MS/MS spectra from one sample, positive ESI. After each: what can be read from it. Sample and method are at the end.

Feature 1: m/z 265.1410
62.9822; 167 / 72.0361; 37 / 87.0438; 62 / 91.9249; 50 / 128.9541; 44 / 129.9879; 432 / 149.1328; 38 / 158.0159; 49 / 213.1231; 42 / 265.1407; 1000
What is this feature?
Reads as inorganic or metal-containing ion. Elutes at 452 s.

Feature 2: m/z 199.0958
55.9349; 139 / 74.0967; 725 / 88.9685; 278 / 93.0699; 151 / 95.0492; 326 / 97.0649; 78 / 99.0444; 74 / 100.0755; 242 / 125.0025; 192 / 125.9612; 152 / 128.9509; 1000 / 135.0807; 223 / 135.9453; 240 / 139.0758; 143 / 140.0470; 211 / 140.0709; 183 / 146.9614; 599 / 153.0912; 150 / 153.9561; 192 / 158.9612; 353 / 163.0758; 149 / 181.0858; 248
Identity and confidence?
Precursor loses H2O to 181.0858, 2 H2O to 163.0758, CH2O2 to 153.0912, C2H4O2 to 139.0758. Low-mass fragments fit 140.0709 C7H10NO2+, 139.0758 C8H11O2+, 99.0444 C5H7O2+, 97.0649 C6H9O+, 95.0492 C6H7O+, 93.0699 C7H9+. No confident formula. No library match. Elutes at 527 s.

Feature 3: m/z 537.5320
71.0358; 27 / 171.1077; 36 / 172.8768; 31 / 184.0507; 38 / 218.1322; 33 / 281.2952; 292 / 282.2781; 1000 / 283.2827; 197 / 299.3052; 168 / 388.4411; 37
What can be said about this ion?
Tentatively N-[2-(hexadecanoylamino)ethyl]hexadecanamide, CCCCCCCCCCCCCCCC(=O)NCCNC(=O)CCCCCCCCCCCCCCC or a related isomer (C34H68N2O2, [M+H]+). Class: Fatty Acyls. Elutes at 451 s.
Assigned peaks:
  m/z 281.2952 C18H37N2+
  m/z 282.2781 C18H36NO+
  m/z 299.3052 C18H39N2O+
Candidates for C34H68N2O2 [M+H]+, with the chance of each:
  N-[2-(hexadecanoylamino)ethyl]hexadecanamide, CCCCCCCCCCCCCCCC(=O)NCCNC(=O)CCCCCCCCCCCCCCC: 68%
  something else: 32%

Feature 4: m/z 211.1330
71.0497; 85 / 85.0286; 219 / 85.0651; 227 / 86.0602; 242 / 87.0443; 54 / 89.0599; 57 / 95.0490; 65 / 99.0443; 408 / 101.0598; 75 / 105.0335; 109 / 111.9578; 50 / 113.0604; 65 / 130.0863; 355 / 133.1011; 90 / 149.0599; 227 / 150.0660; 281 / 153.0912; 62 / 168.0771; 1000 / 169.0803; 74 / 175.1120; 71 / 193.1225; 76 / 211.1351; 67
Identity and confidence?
Ion C12H19O3+, likely [M+H]+ of C12H18O3; structure open. Elutes at 335 s.

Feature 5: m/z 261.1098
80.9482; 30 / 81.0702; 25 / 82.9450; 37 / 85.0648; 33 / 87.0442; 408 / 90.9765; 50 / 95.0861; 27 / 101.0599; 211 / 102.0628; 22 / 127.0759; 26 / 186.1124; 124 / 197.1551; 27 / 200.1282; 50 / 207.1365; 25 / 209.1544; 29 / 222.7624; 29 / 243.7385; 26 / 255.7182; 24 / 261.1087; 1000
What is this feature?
Low-mass fragments fit 127.0759 C7H11O2+, 101.0599 C5H9O2+, 95.0861 C7H11+, 87.0442 C4H7O2+, 85.0648 C5H9O+, 81.0702 C6H9+. No confident formula. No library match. Elutes at 320 s.

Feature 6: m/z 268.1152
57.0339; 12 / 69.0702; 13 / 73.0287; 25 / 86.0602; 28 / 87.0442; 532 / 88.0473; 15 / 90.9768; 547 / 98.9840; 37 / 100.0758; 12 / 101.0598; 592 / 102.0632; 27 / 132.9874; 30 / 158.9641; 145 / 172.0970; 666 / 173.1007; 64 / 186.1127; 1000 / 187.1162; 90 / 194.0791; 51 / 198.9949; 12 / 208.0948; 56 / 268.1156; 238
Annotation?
Low-mass fragments fit 172.0970 C8H14NO3+, 101.0598 C5H9O2+, 87.0442 C4H7O2+. No confident formula. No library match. Elutes at 458 s.

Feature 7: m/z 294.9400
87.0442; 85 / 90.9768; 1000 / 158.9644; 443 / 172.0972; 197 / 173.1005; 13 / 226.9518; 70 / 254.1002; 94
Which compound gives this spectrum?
Reads as inorganic or metal-containing ion. Elutes at 395 s.

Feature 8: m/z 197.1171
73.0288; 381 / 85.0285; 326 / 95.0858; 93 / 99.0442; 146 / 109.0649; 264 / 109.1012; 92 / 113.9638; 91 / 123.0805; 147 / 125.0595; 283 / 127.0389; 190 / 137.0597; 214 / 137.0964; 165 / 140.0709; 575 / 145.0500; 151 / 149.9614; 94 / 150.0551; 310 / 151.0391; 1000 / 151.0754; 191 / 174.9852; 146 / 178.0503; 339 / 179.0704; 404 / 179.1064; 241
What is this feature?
Precursor loses H2O to 179.1064, C2H6O to 151.0754, C2H4O2 to 137.0964. Low-mass fragments fit 140.0709 C7H10NO2+, 137.0964 C9H13O+, 127.0389 C6H7O3+, 109.1012 C8H13+, 109.0649 C7H9O+, 99.0442 C5H7O2+, 95.0858 C7H11+, 85.0285 C4H5O2+, 73.0288 C3H5O2+. No confident formula. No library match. Elutes at 494 s.

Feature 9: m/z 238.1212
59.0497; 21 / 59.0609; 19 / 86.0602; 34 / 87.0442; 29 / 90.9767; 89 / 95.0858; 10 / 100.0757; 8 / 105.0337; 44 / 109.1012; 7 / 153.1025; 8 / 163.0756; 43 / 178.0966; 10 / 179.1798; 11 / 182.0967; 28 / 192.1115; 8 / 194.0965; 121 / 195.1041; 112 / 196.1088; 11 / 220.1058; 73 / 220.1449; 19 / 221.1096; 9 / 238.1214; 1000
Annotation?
Low-mass fragments fit 109.1012 C8H13+, 100.0757 C5H10NO+, 95.0858 C7H11+, 87.0442 C4H7O2+, 86.0602 C4H8NO+, 59.0609 C2H7N2+, 59.0497 C3H7O+. No confident formula. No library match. Elutes at 462 s.

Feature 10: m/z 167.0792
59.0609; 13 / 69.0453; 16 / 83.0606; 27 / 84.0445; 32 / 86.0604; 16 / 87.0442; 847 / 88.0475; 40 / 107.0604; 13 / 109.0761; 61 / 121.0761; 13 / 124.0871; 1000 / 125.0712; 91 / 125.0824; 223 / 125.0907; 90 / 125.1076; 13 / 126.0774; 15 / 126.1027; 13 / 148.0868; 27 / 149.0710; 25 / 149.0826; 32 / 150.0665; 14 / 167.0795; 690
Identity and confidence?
Low-mass fragments fit 125.0824 C5H9N4+, 125.0712 C6H9N2O+, 87.0442 C4H7O2+. No confident formula. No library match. Elutes at 459 s.

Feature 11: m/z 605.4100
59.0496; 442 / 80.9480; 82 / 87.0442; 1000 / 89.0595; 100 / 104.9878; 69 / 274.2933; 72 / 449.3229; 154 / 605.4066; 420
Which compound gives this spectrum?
Low-mass fragments fit 89.0595 C4H9O2+, 87.0442 C4H7O2+, 59.0496 C3H7O+. No confident formula. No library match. Elutes at 324 s.

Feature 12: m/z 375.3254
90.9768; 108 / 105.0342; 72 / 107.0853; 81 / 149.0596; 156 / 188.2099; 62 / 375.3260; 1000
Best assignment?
Best ion formula, uncertain: C25H43O2+. Elutes at 333 s.
Assigned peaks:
  m/z 105.0342 C7H5O+
  m/z 107.0853 C8H11+
  m/z 149.0596 C9H9O2+
  m/z 375.3260 C25H43O2+ (precursor)
Candidates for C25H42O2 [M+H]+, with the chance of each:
  16-methylheptadecyl benzoate, CC(C)CCCCCCCCCCCCCCCOC(=O)c1ccccc1: 26%
  octadecyl benzoate, CCCCCCCCCCCCCCCCCCOC(=O)c1ccccc1: 4%
  something else: 70%

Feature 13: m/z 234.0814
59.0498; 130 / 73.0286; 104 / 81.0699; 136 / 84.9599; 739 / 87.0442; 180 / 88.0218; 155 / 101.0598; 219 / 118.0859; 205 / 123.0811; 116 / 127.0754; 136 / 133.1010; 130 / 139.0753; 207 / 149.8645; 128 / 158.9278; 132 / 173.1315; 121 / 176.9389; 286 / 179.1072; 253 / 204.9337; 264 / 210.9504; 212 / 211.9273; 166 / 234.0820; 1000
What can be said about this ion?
Low-mass fragments fit 127.0754 C7H11O2+, 101.0598 C5H9O2+, 87.0442 C4H7O2+, 81.0699 C6H9+, 73.0286 C3H5O2+, 59.0498 C3H7O+. No confident formula. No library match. Elutes at 503 s.

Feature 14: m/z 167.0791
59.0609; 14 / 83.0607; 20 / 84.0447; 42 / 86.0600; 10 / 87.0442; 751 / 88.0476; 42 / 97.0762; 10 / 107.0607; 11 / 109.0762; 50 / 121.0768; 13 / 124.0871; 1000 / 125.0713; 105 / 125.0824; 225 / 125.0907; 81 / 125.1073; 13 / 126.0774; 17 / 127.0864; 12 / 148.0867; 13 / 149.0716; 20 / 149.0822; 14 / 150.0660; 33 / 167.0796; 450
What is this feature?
Low-mass fragments fit 125.0824 C5H9N4+, 125.0713 C6H9N2O+, 87.0442 C4H7O2+. No confident formula. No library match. Elutes at 435 s.

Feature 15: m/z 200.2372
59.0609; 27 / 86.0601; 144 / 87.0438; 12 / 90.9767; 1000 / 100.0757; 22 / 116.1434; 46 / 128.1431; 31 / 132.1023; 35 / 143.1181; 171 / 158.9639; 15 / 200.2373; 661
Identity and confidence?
No confident formula. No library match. Elutes at 462 s.

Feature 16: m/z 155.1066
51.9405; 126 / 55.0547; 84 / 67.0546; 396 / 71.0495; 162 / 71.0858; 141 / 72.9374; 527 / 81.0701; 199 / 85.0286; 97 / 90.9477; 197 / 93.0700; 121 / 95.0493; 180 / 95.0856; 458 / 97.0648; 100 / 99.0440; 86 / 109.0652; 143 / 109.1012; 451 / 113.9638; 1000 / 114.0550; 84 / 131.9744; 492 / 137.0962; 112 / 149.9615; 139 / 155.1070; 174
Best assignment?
Ion C9H15O2+, likely [M+H]+ of C9H14O2; structure open. Elutes at 499 s.

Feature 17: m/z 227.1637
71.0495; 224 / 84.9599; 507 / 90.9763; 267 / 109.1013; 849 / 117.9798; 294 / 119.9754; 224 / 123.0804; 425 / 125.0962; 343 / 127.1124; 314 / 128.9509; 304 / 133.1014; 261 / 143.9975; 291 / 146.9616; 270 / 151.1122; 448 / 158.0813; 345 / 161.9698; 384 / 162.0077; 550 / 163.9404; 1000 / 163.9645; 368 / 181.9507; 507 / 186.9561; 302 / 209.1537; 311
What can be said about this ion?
Ion formula C13H23O3+; adduct and structure open. A better scan would help confirm this. Some main peaks are unassigned, so the spectrum may be mixed. Elutes at 472 s.

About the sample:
Organism: Homo sapiens
Acquired on: Q Exactive
Time: day 3
Extract: ethanol-water (9:1)
Material: oral cavity swab
Method: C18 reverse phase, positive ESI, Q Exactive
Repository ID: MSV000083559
